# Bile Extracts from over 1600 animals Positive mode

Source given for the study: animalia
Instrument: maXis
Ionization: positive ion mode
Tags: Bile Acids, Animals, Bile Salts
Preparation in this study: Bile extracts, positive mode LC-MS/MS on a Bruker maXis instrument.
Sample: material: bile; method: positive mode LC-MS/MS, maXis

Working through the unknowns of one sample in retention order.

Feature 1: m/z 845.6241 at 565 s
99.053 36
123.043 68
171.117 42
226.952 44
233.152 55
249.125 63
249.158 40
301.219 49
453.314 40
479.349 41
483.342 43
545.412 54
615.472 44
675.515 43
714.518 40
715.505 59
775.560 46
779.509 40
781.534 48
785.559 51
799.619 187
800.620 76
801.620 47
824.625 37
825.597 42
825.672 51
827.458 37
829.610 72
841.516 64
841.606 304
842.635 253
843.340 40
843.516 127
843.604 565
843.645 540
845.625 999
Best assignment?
Neutral losses: CH2O2 to 799.619. By mass alone: 171.117 C13H15+. Formula: undetermined. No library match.

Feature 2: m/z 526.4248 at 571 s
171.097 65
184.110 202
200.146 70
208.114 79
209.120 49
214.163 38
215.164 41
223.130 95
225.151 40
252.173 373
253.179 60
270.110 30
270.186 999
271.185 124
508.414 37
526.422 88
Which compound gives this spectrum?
Ion formula probably C34H56NO3+.
Peaks: 526.422 C34H56NO3+ (precursor) | 270.186 C18H24NO+ | 252.173 C18H22N+ | 215.164 C12H23O3+

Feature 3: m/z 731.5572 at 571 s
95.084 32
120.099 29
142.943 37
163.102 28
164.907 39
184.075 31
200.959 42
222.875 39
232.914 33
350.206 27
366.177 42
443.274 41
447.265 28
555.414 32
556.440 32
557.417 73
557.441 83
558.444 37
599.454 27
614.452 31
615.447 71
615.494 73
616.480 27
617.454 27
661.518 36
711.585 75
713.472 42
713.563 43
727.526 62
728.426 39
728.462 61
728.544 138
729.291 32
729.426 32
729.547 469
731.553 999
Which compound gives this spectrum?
Candidate ion formulas, none certain: C41H80O8P+ (score 0.20, explains 54%). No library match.

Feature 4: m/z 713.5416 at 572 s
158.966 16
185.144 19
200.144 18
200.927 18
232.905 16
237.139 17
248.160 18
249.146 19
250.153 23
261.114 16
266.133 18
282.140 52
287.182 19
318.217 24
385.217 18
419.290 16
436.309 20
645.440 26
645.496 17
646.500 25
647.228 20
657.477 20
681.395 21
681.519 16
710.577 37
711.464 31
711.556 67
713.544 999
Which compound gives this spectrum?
Neutral losses: CH4O to 681.519, C4H8 to 657.477. Formula: undetermined. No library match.

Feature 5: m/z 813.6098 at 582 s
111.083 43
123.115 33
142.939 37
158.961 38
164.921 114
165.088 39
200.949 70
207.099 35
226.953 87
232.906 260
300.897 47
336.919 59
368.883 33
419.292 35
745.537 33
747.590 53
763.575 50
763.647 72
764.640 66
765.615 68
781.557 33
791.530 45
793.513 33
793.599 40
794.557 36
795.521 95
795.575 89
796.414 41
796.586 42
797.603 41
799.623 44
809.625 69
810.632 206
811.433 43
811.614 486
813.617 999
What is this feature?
Ion formula probably C45H86N2O8P+. Another ion of the same compound would help confirm this.

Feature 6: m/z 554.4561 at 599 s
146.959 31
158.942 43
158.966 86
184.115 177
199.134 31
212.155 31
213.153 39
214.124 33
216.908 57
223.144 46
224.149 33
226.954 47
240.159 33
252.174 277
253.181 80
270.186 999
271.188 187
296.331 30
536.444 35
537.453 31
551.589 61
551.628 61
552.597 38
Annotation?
Ion formula probably C36H60NO3+.
Peaks: 270.186 C18H24NO+ | 252.174 C18H22N+

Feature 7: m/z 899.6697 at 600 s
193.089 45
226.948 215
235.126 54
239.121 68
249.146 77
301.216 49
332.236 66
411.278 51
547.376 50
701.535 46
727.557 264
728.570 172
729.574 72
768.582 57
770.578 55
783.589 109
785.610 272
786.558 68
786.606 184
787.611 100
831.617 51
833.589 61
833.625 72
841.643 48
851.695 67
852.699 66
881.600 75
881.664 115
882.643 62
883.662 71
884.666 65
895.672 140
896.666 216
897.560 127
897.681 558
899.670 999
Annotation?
Neutral losses: NH3 to 882.643, H2O to 881.664. Formula: undetermined. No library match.

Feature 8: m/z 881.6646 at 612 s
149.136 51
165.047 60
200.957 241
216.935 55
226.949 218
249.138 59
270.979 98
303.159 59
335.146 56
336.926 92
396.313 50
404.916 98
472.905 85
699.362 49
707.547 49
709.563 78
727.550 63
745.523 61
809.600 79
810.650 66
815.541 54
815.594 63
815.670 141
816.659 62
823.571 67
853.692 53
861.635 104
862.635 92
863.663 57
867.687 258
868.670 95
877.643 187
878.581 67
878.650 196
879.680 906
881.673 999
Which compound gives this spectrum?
Ion formula probably C48H95N2NaO8P+. Another ion of the same compound would help confirm this.

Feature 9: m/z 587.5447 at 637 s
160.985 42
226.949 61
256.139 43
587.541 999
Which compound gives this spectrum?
Likely inorganic or metal-containing ion. A better scan would help confirm this.

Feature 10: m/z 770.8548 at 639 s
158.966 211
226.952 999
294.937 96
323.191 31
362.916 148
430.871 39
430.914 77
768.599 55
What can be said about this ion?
Likely salt cluster ion: C11H7O18F6Na10+.

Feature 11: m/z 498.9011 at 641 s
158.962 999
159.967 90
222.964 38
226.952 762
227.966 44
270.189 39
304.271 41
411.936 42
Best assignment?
Likely inorganic or metal-containing ion. A better scan would help confirm this.

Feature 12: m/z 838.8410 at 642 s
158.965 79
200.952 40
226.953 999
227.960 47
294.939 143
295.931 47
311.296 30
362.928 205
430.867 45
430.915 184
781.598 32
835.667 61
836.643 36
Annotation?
Likely salt cluster ion: C12H8O20F6Na11+.

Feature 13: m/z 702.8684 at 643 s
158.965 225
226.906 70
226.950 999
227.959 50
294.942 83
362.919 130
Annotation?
Likely salt cluster ion: C10O10F15Na6+.

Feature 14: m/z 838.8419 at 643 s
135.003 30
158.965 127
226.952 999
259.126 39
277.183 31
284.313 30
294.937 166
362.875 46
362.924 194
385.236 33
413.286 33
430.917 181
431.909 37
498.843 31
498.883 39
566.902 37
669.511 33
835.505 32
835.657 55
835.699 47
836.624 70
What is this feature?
Likely salt cluster ion: C12H8O20F6Na11+.

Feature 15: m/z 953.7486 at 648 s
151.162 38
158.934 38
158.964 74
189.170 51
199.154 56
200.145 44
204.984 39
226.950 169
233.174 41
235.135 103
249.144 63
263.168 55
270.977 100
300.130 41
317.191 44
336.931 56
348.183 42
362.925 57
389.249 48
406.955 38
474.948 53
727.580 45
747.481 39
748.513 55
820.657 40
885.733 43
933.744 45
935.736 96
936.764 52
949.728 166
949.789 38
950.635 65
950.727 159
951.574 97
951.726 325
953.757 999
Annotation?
Neutral losses: H2O to 935.736, HF to 933.744. Formula: undetermined. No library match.

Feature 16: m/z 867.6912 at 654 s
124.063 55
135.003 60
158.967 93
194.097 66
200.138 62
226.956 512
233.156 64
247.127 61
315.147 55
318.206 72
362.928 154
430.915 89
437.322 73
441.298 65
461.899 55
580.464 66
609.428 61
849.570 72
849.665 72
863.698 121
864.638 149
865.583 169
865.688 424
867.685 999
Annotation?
Ion formula probably C50H96N2O7P+. Another ion of the same compound would help confirm this.
